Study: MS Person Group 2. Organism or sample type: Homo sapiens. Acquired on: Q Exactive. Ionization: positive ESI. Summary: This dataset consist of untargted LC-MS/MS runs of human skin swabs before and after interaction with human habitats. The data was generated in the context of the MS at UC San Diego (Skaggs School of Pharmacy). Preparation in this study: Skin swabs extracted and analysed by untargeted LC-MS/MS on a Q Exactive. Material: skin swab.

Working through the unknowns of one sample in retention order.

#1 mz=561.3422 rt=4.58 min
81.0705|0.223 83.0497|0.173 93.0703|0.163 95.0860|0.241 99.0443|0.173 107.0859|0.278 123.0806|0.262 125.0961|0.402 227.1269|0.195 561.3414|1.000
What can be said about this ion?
Fragments with one fitting formula: 107.0859 C8H11+, 99.0443 C5H7O2+, 95.0860 C7H11+, 83.0497 C5H7O+, 81.0705 C6H9+. Formula candidates: C32H49O8+ (90% of fragment height).

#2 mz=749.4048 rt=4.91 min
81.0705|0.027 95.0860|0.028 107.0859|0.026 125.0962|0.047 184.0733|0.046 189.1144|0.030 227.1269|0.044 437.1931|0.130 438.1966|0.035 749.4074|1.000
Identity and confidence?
Fragments with one fitting formula: 107.0859 C8H11+, 95.0860 C7H11+, 81.0705 C6H9+.

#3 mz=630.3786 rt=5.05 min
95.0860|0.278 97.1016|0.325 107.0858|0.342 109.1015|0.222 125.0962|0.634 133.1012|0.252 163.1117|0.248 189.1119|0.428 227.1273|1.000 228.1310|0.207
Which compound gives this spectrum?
Fragments with one fitting formula: 163.1117 C11H15O+, 133.1012 C10H13+, 107.0858 C8H11+, 97.1016 C7H13+, 95.0860 C7H11+. Formula candidates: C39H52NO6+ (96% of fragment height).

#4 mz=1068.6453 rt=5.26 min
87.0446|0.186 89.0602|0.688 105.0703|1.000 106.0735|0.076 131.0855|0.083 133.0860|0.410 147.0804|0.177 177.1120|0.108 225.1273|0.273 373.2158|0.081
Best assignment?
Fragments with one fitting formula: 133.0860 C6H13O3+, 131.0855 C10H11+, 105.0703 C8H9+, 89.0602 C4H9O2+, 87.0446 C4H7O2+.

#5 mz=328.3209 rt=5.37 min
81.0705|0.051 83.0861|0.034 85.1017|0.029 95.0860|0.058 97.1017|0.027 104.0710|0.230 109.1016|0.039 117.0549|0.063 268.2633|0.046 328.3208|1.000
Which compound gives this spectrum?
Likely formula C20H41NO2 ([M+H]+, ion C20H42NO2+). Estimated probability 0.73.

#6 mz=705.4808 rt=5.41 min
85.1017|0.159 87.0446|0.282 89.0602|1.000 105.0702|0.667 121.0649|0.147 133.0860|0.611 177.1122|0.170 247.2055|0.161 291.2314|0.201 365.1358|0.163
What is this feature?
[M+H]+ of C37H68O12; a weak lead is CCCCCCCCCc1ccc(OCCOCCOCCOCCOCCOCCOCCOCCOCCOCCOCCO)cc1 or something close to it. Estimated probability 0.52.
Structure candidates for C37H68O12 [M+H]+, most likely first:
- CCCCCCCCCc1ccc(OCCOCCOCCOCCOCCOCCOCCOCCOCCOCCOCCO)cc1: 0.38
- CCCCCCC(C)(C)c1ccc(OCCOCCOCCOCCOCCOCCOCCOCCOCCOCCOCCO)cc1: 0.04
- CCC(C)CCC(CC)c1ccc(OCCOCCOCCOCCOCCOCCOCCOCCOCCOCCOCCO)cc1: 0.03
- something else: 0.55

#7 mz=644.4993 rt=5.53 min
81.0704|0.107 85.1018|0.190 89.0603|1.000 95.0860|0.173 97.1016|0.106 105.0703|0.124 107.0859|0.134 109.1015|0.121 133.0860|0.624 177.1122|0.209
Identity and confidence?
Fragments with one fitting formula: 133.0860 C6H13O3+, 107.0859 C8H11+, 95.0860 C7H11+, 89.0603 C4H9O2+, 85.1018 C6H13+.

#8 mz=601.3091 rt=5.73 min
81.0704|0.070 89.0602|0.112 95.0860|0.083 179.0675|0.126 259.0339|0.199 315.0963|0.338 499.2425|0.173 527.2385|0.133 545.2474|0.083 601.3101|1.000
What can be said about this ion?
Mass differences fit C4H8 to 545.2474. Likely formula C28H51O10P ([M+Na]+, ion C28H51NaO10P+). This ion alone may not settle the call. Estimated probability 0.76.

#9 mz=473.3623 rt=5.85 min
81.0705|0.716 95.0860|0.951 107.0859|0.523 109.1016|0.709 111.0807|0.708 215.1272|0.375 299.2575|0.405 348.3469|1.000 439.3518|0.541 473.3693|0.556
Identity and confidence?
Fragments with one fitting formula: 111.0807 C7H11O+, 109.1016 C8H13+, 107.0859 C8H11+, 95.0860 C7H11+, 81.0705 C6H9+.

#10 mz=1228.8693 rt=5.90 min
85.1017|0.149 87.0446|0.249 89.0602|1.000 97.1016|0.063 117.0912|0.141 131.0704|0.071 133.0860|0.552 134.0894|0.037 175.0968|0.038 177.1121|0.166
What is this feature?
Likely formula C60H122O23 ([M+NH4]+, ion C60H126NO23+). Estimated probability 0.75.
Structure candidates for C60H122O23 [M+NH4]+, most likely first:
- CCCCCCCCCCCCCCCCOCCOCCOCCOCCOCCOCCOCCOCCOCCOCCOCCOCCOCCOCCOCCOCCOCCOCCOCCOCCOCCOCCO: 0.34
- CCCCCCCCCCCCCCC(C)OCCOCCOCCOCCOCCOCCOCCOCCOCCOCCOCCOCCOCCOCCOCCOCCOCCOCCOCCOCCOCCOCCO (in silico): 0.03
- something else: 0.63

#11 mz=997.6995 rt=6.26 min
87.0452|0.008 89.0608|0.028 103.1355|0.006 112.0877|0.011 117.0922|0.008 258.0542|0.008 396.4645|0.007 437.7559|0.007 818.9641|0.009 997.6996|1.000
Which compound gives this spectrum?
Likely formula C50H102O17 ([M+Na]+, ion C50H102NaO17+). This ion alone may not settle the call. Estimated probability 0.86.

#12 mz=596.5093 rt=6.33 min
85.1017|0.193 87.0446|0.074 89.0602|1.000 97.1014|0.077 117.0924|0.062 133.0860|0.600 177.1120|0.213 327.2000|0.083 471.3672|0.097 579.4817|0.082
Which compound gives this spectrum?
[M+NH4]+ of C32H66O8; a weak lead is CCCCCCCCCCCCCCCCCCOCCOCCOCCOCCOCCOCCOCCO or something close to it. Class: Organooxygen compounds. Estimated probability 0.66.
Structure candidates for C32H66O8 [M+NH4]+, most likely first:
- CCCCCCCCCCCCCCCCCCOCCOCCOCCOCCOCCOCCOCCO: 0.66
- something else: 0.34

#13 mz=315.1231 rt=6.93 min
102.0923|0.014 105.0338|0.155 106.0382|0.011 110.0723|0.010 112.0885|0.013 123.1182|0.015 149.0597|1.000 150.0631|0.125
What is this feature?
[M+H]+ of C18H18O5; probably Diethylene glycol dibenzoate, O=C(OCCOCCOC(=O)c1ccccc1)c1ccccc1 or a near isomer. Estimated probability 0.89.
Structure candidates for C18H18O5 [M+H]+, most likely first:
- Diethylene glycol dibenzoate, O=C(OCCOCCOC(=O)c1ccccc1)c1ccccc1: 0.42
- something else: 0.58

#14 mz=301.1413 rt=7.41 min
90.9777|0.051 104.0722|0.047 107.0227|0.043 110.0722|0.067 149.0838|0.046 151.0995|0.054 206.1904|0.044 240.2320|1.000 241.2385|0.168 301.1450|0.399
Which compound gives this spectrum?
Ion formula C16H22NaO4+; adduct and structure open. This ion alone may not settle the call. Much of the strong signal is not assigned to this ion.

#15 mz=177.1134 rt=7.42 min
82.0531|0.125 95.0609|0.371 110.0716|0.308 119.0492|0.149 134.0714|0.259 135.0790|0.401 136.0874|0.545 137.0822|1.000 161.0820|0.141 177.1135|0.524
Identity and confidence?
Ion formula C9H13N4+; adduct and structure open. A better scan would help confirm this. Estimated probability 0.97.

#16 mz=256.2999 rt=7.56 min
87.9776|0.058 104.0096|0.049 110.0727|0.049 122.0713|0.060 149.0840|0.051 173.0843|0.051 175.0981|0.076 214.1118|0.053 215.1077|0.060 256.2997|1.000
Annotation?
Unassigned.

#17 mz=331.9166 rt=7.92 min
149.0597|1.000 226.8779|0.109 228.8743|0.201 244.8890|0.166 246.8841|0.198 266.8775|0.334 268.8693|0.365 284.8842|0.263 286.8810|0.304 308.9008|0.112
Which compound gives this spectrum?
Reads as inorganic or metal-containing ion. Estimated probability 0.80.

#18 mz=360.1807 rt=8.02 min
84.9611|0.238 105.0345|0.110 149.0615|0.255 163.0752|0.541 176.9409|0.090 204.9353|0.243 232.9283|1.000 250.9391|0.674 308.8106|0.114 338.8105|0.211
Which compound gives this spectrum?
Tentative composition C20H26NO5+. Much of the strong signal is not assigned to this ion.
